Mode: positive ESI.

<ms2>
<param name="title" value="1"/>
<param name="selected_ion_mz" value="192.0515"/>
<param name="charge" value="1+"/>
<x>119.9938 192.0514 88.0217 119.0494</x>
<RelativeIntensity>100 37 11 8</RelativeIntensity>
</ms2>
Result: Likely formula C7H13NOS2 ([M+H]+, ion C7H14NOS2+). This scan alone may not settle the call. Retention 1.1 min.
Fragment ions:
  192.0514 = C7H14NOS2+ (precursor)
  119.9938 = C3H6NS2+ (loss of C4H8O)
  88.0217 = C3H6NS+ (loss of C4H8OS)

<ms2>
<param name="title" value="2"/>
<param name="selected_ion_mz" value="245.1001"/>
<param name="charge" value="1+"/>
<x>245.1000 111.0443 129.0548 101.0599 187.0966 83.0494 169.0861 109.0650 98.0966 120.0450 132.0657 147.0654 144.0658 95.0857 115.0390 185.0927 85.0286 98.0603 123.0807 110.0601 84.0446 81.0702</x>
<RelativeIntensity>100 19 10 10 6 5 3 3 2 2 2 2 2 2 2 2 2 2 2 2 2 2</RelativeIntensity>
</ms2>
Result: Ion formula probably C9H18NaO6+. This scan alone may not settle the call. Retention 1.2 min.
Fragment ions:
  245.1000 = C9H18NaO6+ (precursor)
  187.0966 = C9H15O4+ (loss of H3NaO2)
  169.0861 = C9H13O3+ (loss of H5NaO3)
  147.0654 = C6H11O4+ (loss of C3H7NaO2)
  129.0548 = C6H9O3+ (loss of C3H9NaO3)
  123.0807 = C8H11O+ (loss of CH7NaO5)
  115.0390 = C5H7O3+ (loss of C4H11NaO3)
  111.0443 = C6H7O2+ (loss of C3H11NaO4)
  109.0650 = C7H9O+ (loss of C2H9NaO5)
  101.0599 = C5H9O2+ (loss of C4H9NaO4)
  95.0857 = C7H11+ (loss of C2H7NaO6)
  85.0286 = C4H5O2+ (loss of C5H13NaO4)
  83.0494 = C5H7O+ (loss of C4H11NaO5)
  81.0702 = C6H9+ (loss of C3H9NaO6)

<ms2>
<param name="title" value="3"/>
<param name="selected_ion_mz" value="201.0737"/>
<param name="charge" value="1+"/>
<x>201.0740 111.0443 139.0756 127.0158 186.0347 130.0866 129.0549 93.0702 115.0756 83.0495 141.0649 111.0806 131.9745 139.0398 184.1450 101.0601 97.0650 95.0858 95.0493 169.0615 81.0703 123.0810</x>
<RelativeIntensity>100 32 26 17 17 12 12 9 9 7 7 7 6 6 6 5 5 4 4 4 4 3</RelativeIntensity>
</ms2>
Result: Ion formula probably C7H14NaO5+. This scan alone may not settle the call. Retention 1.2 min.

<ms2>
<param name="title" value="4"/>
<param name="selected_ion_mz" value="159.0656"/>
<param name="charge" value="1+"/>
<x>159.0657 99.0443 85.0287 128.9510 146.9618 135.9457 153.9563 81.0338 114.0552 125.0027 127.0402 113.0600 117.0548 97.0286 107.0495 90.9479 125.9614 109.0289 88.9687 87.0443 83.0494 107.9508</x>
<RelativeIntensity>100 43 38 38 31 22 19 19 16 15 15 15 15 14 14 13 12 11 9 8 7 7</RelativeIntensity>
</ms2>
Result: The ion is C7H11O4+. May be an in-source fragment. Retention 1.2 min.

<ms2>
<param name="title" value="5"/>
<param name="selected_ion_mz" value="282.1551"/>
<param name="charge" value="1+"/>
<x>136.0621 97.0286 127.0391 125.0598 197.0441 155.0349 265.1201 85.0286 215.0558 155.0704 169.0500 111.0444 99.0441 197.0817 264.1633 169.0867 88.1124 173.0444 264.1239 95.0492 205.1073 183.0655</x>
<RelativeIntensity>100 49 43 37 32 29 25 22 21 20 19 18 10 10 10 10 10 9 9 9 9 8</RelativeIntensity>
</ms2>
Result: Ion formula probably C11H24NO7+. This scan alone may not settle the call. Retention 1.2 min.
Fragment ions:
  205.1073 = C9H17O5+ (loss of C2H7NO2)
  197.0817 = C10H13O4+ (loss of CH11NO3)
  183.0655 = C9H11O4+ (loss of C2H13NO3)
  169.0867 = C9H13O3+ (loss of C2H11NO4)
  169.0500 = C8H9O4+ (loss of C3H15NO3)
  155.0704 = C8H11O3+ (loss of C3H13NO4)
  155.0349 = C7H7O4+ (loss of C4H17NO3)
  127.0391 = C6H7O3+ (loss of C5H17NO4)
  125.0598 = C7H9O2+ (loss of C4H15NO5)
  111.0444 = C6H7O2+ (loss of C5H17NO5)
  99.0441 = C5H7O2+ (loss of C6H17NO5)
  97.0286 = C5H5O2+ (loss of C6H19NO5)
  95.0492 = C6H7O+ (loss of C5H17NO6)
  85.0286 = C4H5O2+ (loss of C7H19NO5)

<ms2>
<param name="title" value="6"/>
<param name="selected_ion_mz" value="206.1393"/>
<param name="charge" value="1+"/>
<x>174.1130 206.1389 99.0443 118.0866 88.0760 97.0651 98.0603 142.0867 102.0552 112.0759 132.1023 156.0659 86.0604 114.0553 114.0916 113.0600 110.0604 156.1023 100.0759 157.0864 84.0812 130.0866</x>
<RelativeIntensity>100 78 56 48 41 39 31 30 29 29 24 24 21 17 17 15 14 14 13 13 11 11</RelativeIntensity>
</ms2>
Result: Likely formula C9H19NO4 ([M+H]+, ion C9H20NO4+). Retention 1.2 min.
Fragment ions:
  206.1389 = C9H20NO4+ (precursor)
  174.1130 = C8H16NO3+ (loss of CH4O)
  157.0864 = C8H13O3+ (loss of CH7NO)
  156.1023 = C8H14NO2+ (loss of CH6O2)
  142.0867 = C7H12NO2+ (loss of C2H8O2)
  132.1023 = C6H14NO2+ (loss of C3H6O2)
  130.0866 = C6H12NO2+ (loss of C3H8O2)
  118.0866 = C5H12NO2+ (loss of C4H8O2)
  114.0916 = C6H12NO+ (loss of C3H8O3)
  113.0600 = C6H9O2+ (loss of C3H11NO2)
  112.0759 = C6H10NO+ (loss of C3H10O3)
  110.0604 = C6H8NO+ (loss of C3H12O3)
  102.0552 = C4H8NO2+ (loss of C5H12O2)
  100.0759 = C5H10NO+ (loss of C4H10O3)
  99.0443 = C5H7O2+ (loss of C4H13NO2)
  98.0603 = C5H8NO+ (loss of C4H12O3)
  97.0651 = C6H9O+ (loss of C3H11NO3)
  88.0760 = C4H10NO+ (loss of C5H10O3)
  86.0604 = C4H8NO+ (loss of C5H12O3)
  84.0812 = C5H10N+ (loss of C4H10O4)

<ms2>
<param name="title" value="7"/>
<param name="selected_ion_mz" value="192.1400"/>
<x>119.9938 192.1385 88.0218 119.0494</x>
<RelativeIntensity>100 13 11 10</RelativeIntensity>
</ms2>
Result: Ion formula probably C12H18NO+. Much of the strong signal is not assigned to this ion. Retention 1.2 min.

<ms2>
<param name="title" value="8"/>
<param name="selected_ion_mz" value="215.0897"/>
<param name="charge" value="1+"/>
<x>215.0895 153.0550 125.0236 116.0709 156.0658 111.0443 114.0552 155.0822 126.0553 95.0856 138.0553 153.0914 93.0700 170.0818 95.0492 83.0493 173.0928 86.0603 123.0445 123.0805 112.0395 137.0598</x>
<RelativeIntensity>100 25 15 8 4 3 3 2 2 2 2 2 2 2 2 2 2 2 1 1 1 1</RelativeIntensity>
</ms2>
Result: Ion formula probably C8H16NaO5+. Retention 1.2 min.

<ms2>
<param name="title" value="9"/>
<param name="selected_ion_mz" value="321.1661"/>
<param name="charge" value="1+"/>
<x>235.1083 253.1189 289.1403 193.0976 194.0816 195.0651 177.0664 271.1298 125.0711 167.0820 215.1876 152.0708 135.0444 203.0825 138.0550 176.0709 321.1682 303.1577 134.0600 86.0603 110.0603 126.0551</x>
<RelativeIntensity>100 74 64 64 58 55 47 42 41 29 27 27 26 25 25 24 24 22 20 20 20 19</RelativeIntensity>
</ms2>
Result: Likely formula C13H24N2O7 ([M+H]+, ion C13H25N2O7+). Retention 1.2 min.
Fragment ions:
  321.1682 = C13H25N2O7+ (precursor)
  289.1403 = C12H21N2O6+ (loss of CH4O)
  271.1298 = C12H19N2O5+ (loss of CH6O2)
  253.1189 = C12H17N2O4+ (loss of CH8O3)
  235.1083 = C12H15N2O3+ (loss of CH10O4)
  203.0825 = C11H11N2O2+ (loss of C2H14O5)
  195.0651 = C10H11O4+ (loss of C3H14N2O3)
  194.0816 = C10H12NO3+ (loss of C3H13NO4)
  193.0976 = C10H13N2O2+ (loss of C3H12O5)
  176.0709 = C10H10NO2+ (loss of C3H15NO5)
  167.0820 = C8H11N2O2+ (loss of C5H14O5)
  152.0708 = C8H10NO2+ (loss of C5H15NO5)
  138.0550 = C7H8NO2+ (loss of C6H17NO5)
  135.0444 = C8H7O2+ (loss of C5H18N2O5)
  134.0600 = C8H8NO+ (loss of C5H17NO6)
  126.0551 = C6H8NO2+ (loss of C7H17NO5)
  125.0711 = C6H9N2O+ (loss of C7H16O6)
  110.0603 = C6H8NO+
  86.0603 = C4H8NO+

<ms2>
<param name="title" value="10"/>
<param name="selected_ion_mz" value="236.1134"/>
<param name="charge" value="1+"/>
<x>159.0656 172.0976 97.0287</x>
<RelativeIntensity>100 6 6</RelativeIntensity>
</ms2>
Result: [M+NH4]+ of C9H14O6, probably triacetin, CC(=O)OCC(COC(C)=O)OC(C)=O. Retention 1.2 min.
Fragment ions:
  172.0976 = C8H14NO3+ (loss of CH2O2 + H2O)
  159.0656 = C7H11O4+ (loss of C2H7NO2)
  97.0287 = C5H5O2+ (loss of C4H13NO4)
Chance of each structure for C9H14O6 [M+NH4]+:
  0.78 triacetin, CC(=O)OCC(COC(C)=O)OC(C)=O
  0.04 1,1-diacetyloxypropan-2-yl acetate, CC(=O)OC(C)C(OC(C)=O)OC(C)=O
  0.18 other

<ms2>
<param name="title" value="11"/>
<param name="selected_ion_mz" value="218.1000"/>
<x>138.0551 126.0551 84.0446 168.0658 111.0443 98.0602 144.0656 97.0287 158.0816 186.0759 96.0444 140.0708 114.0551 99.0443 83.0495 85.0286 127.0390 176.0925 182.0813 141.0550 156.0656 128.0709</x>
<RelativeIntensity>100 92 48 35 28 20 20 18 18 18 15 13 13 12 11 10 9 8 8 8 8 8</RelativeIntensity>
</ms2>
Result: Likely formula C9H15NO5 ([M+H]+, ion C9H16NO5+). Retention 1.2 min.
Fragment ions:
  186.0759 = C8H12NO4+ (loss of CH4O)
  182.0813 = C9H12NO3+ (loss of 2 H2O)
  176.0925 = C7H14NO4+ (loss of C2H2O)
  168.0658 = C8H10NO3+ (loss of CH6O2)
  158.0816 = C7H12NO3+ (loss of C2H4O2)
  156.0656 = C7H10NO3+ (loss of C2H6O2)
  144.0656 = C6H10NO3+ (loss of C3H6O2)
  141.0550 = C7H9O3+ (loss of C2H7NO2)
  140.0708 = C7H10NO2+ (loss of C2H6O3)
  138.0551 = C7H8NO2+ (loss of C2H8O3)
  128.0709 = C6H10NO2+ (loss of C3H6O3)
  127.0390 = C6H7O3+ (loss of C3H9NO2)
  126.0551 = C6H8NO2+ (loss of C3H8O3)
  114.0551 = C5H8NO2+ (loss of C4H8O3)
  111.0443 = C6H7O2+ (loss of C3H9NO3)
  99.0443 = C5H7O2+ (loss of C4H9NO3)
  98.0602 = C5H8NO+ (loss of C4H8O4)
  97.0287 = C5H5O2+ (loss of C4H11NO3)
  96.0444 = C5H6NO+ (loss of C4H10O4)
  85.0286 = C4H5O2+ (loss of C5H11NO3)
  84.0446 = C4H6NO+ (loss of C5H10O4)
  83.0495 = C5H7O+ (loss of C4H9NO4)

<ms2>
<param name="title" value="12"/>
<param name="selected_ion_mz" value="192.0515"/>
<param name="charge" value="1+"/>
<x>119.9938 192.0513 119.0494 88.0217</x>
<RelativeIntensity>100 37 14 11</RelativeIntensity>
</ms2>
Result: Likely formula C7H13NOS2 ([M+H]+, ion C7H14NOS2+). This scan alone may not settle the call. Retention 1.2 min.
Fragment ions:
  192.0513 = C7H14NOS2+ (precursor)
  119.9938 = C3H6NS2+ (loss of C4H8O)
  88.0217 = C3H6NS+ (loss of C4H8OS)

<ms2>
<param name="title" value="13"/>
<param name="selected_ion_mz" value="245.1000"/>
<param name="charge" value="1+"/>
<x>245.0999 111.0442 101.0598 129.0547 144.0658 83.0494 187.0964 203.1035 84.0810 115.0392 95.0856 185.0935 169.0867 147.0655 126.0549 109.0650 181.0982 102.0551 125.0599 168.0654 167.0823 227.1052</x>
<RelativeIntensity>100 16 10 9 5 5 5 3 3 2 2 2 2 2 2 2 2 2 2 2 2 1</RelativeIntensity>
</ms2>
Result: Fragments with one fitting formula: 147.0655 C6H11O4+, 109.0650 C7H9O+, 102.0551 C4H8NO2+, 101.0598 C5H9O2+, 95.0856 C7H11+, 84.0810 C5H10N+, 83.0494 C5H7O+. Possible markers: 84.0810 (lysine or pipecolate immonium). Retention 1.3 min.

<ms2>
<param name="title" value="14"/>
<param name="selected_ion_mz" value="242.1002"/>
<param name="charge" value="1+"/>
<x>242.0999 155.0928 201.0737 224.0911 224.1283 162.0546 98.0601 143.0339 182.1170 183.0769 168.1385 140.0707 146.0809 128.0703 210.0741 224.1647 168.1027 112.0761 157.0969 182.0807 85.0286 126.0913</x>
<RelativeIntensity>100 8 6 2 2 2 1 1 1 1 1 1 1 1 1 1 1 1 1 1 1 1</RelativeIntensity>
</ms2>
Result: Ion formula probably C9H17NNaO5+. This scan alone may not settle the call. Retention 1.3 min.
Fragment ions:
  242.0999 = C9H17NNaO5+ (precursor)
  210.0741 = C8H13NNaO4+ (loss of CH4O)
  201.0737 = C7H14NaO5+ (loss of C2H3N)
  182.0807 = C9H12NO3+ (loss of H5NaO2)
  168.1027 = C9H14NO2+ (loss of H3NaO3)
  146.0809 = C6H12NO3+ (loss of C3H5NaO2)
  143.0339 = C6H7O4+ (loss of C3H10NNaO)
  140.0707 = C7H10NO2+ (loss of C2H7NaO3)
  128.0703 = C6H10NO2+ (loss of C3H7NaO3)
  126.0913 = C7H12NO+ (loss of C2H5NaO4)
  112.0761 = C6H10NO+ (loss of C3H7NaO4)
  98.0601 = C5H8NO+ (loss of C4H9NaO4)
  85.0286 = C4H5O2+ (loss of C5H12NNaO3)

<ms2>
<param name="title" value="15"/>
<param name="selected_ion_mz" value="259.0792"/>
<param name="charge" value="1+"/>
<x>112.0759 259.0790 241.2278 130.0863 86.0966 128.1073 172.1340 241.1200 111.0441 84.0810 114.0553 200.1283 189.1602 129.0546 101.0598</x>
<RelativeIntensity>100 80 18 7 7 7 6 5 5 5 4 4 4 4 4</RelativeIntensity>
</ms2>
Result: Ion formula probably C9H16NaO7+. Another ion of the same compound would help confirm this. Retention 1.3 min.

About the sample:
Source given for the study: environmental samples
Acquired on: Q Exactive
Preparation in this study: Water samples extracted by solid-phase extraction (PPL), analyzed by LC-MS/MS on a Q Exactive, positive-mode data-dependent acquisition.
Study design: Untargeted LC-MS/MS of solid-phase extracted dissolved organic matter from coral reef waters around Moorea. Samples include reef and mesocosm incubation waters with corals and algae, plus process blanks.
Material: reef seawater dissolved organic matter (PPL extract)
Setting: coral reef, Moorea
Extract: solid-phase extraction (PPL)
Title: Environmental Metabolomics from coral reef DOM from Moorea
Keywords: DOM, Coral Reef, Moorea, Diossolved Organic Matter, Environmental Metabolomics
